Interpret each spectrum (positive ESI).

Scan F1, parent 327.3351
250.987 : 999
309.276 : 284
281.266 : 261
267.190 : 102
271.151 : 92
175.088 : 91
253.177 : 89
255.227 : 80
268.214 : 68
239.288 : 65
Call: Tentative composition C20H43N2O+. This ion alone may not settle the call. Retention time: 32.4 min.

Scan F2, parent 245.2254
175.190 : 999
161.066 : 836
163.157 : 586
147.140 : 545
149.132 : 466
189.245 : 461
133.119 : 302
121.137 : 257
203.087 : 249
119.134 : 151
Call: Tentative composition C18H29+. This ion alone may not settle the call. Some main peaks are unassigned, so the spectrum may be mixed. Retention time: 32.6 min.

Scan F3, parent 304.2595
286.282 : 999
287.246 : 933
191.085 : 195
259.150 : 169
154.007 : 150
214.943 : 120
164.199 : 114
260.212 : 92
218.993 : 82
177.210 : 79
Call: Ion formula C18H35NNaO+; adduct and structure open. This ion alone may not settle the call. Retention time: 32.7 min.

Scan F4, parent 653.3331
447.168 : 999 "C20H33O7P2+"
353.187 : 609 "C19H30O4P+"
391.106 : 539 "C16H25O7P2+"
117.010 : 509
653.334 : 457 "precursor"
245.093 : 391 "C11H18O4P+"
383.197 : 345 "C20H32O5P+"
417.158 : 211 "C19H31O6P2+"
323.176 : 207 "C18H28O3P+"
189.030 : 206 "C7H10O4P+"
Call: Tentative composition C34H55O8P2+. Estimated probability 0.57. Retention time: 32.9 min.

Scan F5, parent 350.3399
315.304 : 999 "C23H39+"
350.340 : 897 "precursor"
333.315 : 831 "C23H41O+"
95.085 : 332 "C7H11+"
109.101 : 303 "C8H13+"
123.117 : 265 "C9H15+"
97.101 : 212 "C7H13+"
135.117 : 168 "C10H15+"
137.132 : 166 "C10H17+"
161.132 : 160 "C12H17+"
Call: Tentatively the lipid FA 23:2 amide (C23H43NO, [M+H]+). Estimated probability 0.74. Retention time: 33.0 min.

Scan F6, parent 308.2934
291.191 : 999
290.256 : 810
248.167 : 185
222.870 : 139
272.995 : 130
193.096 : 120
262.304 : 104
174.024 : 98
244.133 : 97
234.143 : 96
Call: Tentative composition C20H38NO+. Retention time: 33.9 min.

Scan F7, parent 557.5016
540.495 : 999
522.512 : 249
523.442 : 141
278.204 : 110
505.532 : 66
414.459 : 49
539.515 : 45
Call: Ion formula C36H65N2O2+; adduct and structure open. A better scan would help confirm this. Some main peaks are unassigned, so the spectrum may be mixed. Retention time: 33.9 min.

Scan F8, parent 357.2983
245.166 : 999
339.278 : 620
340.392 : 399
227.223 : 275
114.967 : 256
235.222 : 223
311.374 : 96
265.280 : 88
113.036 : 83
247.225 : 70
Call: Tentative composition C21H41O4+. A better scan would help confirm this. Some main peaks are unassigned, so the spectrum may be mixed. Retention time: 34.0 min.

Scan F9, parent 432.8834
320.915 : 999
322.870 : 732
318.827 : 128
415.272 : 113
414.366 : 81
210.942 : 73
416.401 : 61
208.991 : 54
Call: Reads as inorganic or metal-containing ion. A better scan would help confirm this. Estimated probability 0.78. Retention time: 34.0 min.

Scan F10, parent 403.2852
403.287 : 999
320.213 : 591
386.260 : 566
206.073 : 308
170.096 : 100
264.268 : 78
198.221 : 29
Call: Neutral losses: NH3 to 386.260. Formula candidates: C25H40ClN2+, score 0.51. The first would be C25H39ClN2 as [M+H]+. Assuming C25H40ClN2+: fragments: 386.260 C25H37ClN+, 320.213 C20H31ClN+, 264.268 C18H34N+, 206.073 C12H13ClN+, 198.221 C13H28N+, 170.096 C12H12N+. Retention time: 34.2 min.

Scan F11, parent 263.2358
263.236 : 999 "precursor"
245.226 : 225 "C18H29+"
109.101 : 158 "C8H13+"
95.085 : 157 "C7H11+"
123.117 : 104 "C9H15+"
137.132 : 58 "C10H17+"
121.101 : 52 "C9H13+"
149.132 : 47 "C11H17+"
135.117 : 45 "C10H15+"
165.163 : 45 "C12H21+"
Call: Ion formula C18H31O+; adduct and structure open. Class: Fatty Acyls. Estimated probability 1.00. Retention time: 34.3 min.

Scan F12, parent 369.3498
369.350 : 999 "precursor"
327.077 : 254
161.132 : 169 "C12H17+"
147.116 : 150 "C11H15+"
135.116 : 143 "C10H15+"
109.101 : 86 "C8H13+"
95.085 : 77 "C7H11+"
175.148 : 71 "C13H19+"
259.241 : 70 "C19H31+"
243.210 : 69 "C18H27+"
Call: Ion formula C27H45+; adduct and structure open. Class: Steroids and steroid derivatives. Estimated probability 1.00. Retention time: 34.3 min.
Possible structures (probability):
- Cholesterol, CC(C)CCCC(C)C1CCC2C3CC=C4CC(O)CCC4(C)C3CCC12C as [M+H-H2O]+: 0.30
- 5-beta-cholestan-3-beta,6-beta-diol, CC(C)CCCC(C)C1CCC2C3CC(O)C4CC(O)CCC4(C)C3CCC12C as [M+H-2H2O]+: 0.09
- CC(C)CCCC(C)C1CCC2C3CCC4CC(O)CC(O)C4(C)C3CCC12C as [M+H-2H2O]+: 0.04
- 5beta-cholestane-3alpha,7alpha-diol, CC(C)CCCC(C)C1CCC2C3C(O)CC4CC(O)CCC4(C)C3CCC12C as [M+H-2H2O]+: 0.03
- none of these: 0.54

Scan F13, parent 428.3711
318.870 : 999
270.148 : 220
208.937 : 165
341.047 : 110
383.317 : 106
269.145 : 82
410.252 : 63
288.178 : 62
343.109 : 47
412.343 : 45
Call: Tentative composition C25H50NO4+. Some main peaks are unassigned, so the spectrum may be mixed. Retention time: 34.4 min.

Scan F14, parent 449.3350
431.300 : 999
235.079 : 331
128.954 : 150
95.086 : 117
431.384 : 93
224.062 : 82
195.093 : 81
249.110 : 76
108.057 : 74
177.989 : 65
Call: Tentative composition C26H45N2O4+. A better scan would help confirm this. Retention time: 34.4 min.

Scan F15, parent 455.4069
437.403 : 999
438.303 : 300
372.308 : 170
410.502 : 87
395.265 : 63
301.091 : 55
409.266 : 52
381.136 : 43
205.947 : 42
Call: Tentative composition C28H55O4+. Retention time: 34.6 min.

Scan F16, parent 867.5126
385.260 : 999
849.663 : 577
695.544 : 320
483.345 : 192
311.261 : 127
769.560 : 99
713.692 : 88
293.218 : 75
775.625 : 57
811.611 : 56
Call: Tentative composition C50H76O10P+. This ion alone may not settle the call. Retention time: 34.7 min.

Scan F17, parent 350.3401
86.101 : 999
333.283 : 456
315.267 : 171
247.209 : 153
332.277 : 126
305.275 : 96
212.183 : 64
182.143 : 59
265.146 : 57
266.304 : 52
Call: Tentative composition C23H44NO+. Some main peaks are unassigned, so the spectrum may be mixed. Retention time: 35.0 min.

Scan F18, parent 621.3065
621.309 : 999 "precursor"
377.090 : 335 "C15H23O7P2+"
321.028 : 183 "C11H15O7P2+"
147.117 : 140 "C11H15+"
433.153 : 125 "C19H31O7P2+"
223.051 : 81 "C11H12O3P+"
441.290 : 69
453.121 : 49 "C21H27O7P2+"
509.185 : 46 "C25H35O7P2+"
279.114 : 46 "C15H20O3P+"
Call: Ion C33H51O7P2+, likely [M+H]+ of C33H50O7P2; structure open. A better scan would help confirm this. Estimated probability 0.74. Retention time: 35.1 min.
Possible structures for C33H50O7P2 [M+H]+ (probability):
- CC(C)(C)c1ccc(OP2OCC3(CO2)COP(=O)(Oc2ccc(C(C)(C)C)cc2C(C)(C)C)OC3)c(C(C)(C)C)c1: 0.26
- CC(C)(C)c1ccc(OP2(=O)OCC3(CO2)COP(=O)(c2ccc(C(C)(C)C)cc2C(C)(C)C)OC3)c(C(C)(C)C)c1 (in silico): 0.03
- none of these: 0.71

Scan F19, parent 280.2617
245.226 : 999 "C18H29+"
280.262 : 951 "precursor"
263.236 : 946 "C18H31O+"
224.055 : 857
95.085 : 452 "C7H11+"
109.101 : 410 "C8H13+"
223.051 : 357
123.116 : 268 "C9H15+"
97.101 : 223 "C7H13+"
135.117 : 211 "C10H15+"
Call: Likely the lipid FA 18:2 amide (C18H33NO, [M+H]+). Estimated probability 0.79. Retention time: 35.5 min.

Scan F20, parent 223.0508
223.051 : 999 "precursor"
159.080 : 123 "C11H11O+"
141.070 : 106 "C11H9+"
205.041 : 100 "C12H10ClO+"
147.020 : 80 "C6H8ClO2+"
143.085 : 43 "C11H11+"
187.030 : 40 "C12H8Cl+"
195.057 : 24 "C11H12ClO+"
142.077 : 24 "C11H10+•"
131.085 : 21 "C10H11+"
Call: Tentative composition C12H12ClO2+. The call may need more than this one scan. Estimated probability 0.76. Retention time: 35.6 min.

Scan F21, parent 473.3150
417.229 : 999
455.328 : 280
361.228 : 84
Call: Tentative composition C29H46O3P+. A better scan would help confirm this. Some main peaks are unassigned, so the spectrum may be mixed. Retention time: 36.0 min.

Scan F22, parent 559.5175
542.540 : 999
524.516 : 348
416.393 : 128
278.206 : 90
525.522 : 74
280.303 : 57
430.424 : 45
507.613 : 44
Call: Reads as inorganic or metal-containing ion. Estimated probability 0.80. Retention time: 37.4 min.

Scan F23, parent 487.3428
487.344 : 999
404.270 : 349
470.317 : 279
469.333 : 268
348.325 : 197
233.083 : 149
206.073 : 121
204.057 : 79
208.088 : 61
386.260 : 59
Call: Neutral losses: NH3 to 470.317, H2O to 469.333. Formula candidates: C30H48ClN2O+, score 0.32. Retention time: 37.6 min.

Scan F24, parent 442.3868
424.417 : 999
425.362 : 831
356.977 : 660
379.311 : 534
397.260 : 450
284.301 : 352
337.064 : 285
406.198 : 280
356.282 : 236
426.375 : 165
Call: Tentative composition C26H52NO4+. Retention time: 38.3 min.

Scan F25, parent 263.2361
263.236 : 999 "precursor"
245.226 : 304 "C18H29+"
95.085 : 258 "C7H11+"
109.101 : 254 "C8H13+"
123.116 : 160 "C9H15+"
121.101 : 81 "C9H13+"
137.132 : 80 "C10H17+"
133.101 : 77 "C10H13+"
161.132 : 72 "C12H17+"
147.116 : 68 "C11H15+"
Call: Ion formula C18H31O+; adduct and structure open. Estimated probability 1.00. Retention time: 38.6 min.

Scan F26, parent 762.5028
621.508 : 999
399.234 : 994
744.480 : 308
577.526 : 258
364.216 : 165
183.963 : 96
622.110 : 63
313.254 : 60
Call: Ion formula C43H73NO8P+; adduct and structure open. A better scan would help confirm this. Retention time: 38.8 min.

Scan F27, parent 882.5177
697.513 : 999
91.054 : 684 "C7H7+"
795.483 : 684
131.085 : 580 "C10H11+"
93.070 : 548 "C7H9+"
119.085 : 469 "C9H11+"
105.070 : 406 "C8H9+"
117.070 : 406 "C9H9+"
133.101 : 354 "C10H13+"
107.085 : 326 "C8H11+"
Call: Tentative composition C50H77NO10P+. Estimated probability 0.53. Retention time: 39.1 min.

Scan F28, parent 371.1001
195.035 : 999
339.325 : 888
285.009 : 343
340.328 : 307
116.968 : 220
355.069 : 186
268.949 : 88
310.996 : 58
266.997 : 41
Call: Reads as siloxane background ion. A better scan would help confirm this. Estimated probability 0.93. Retention time: 39.7 min.

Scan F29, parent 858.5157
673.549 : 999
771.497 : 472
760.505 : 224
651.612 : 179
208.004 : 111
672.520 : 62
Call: Ion formula C46H78NNaO10P+; adduct and structure open. A better scan would help confirm this. Retention time: 40.1 min.

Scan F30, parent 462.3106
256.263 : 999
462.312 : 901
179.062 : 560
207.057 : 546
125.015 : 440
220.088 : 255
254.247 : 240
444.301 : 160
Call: Neutral losses: H2O to 444.301. Formula candidates: C27H45NO3P+, score 0.83; C28H45ClNO2+, score 0.17. The first would be C27H44NO3P as [M+H]+. Retention time: 40.3 min.

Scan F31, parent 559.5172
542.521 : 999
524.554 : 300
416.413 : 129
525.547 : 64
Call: Reads as inorganic or metal-containing ion. Estimated probability 0.80. Retention time: 40.5 min.

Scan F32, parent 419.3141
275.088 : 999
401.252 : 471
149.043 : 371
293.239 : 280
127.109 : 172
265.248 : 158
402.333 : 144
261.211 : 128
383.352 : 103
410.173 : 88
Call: Ion formula C26H43O4+; adduct and structure open. A better scan would help confirm this. Some main peaks are unassigned, so the spectrum may be mixed. Retention time: 40.6 min.

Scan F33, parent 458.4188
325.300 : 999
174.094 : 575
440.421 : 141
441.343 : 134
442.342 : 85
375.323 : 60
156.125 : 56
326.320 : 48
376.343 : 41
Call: Ion formula C27H56NO4+; adduct and structure open. A better scan would help confirm this. Retention time: 40.6 min.

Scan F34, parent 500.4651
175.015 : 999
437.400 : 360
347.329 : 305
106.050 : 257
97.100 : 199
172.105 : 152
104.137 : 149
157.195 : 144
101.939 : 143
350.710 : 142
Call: Tentative composition C30H62NO4+. Some main peaks are unassigned, so the spectrum may be mixed. Retention time: 40.7 min.

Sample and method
Organism or sample type: Mus musculus
MS platform: LTQ Orbitrap Velos
Treatment: wild-type West Nile virus
Extract: MPLEx chloroform/methanol, lipid phase
Method: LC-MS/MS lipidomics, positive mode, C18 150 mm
Time: 1 days
Strain: C57BL/6J
Material: brain cortex
Data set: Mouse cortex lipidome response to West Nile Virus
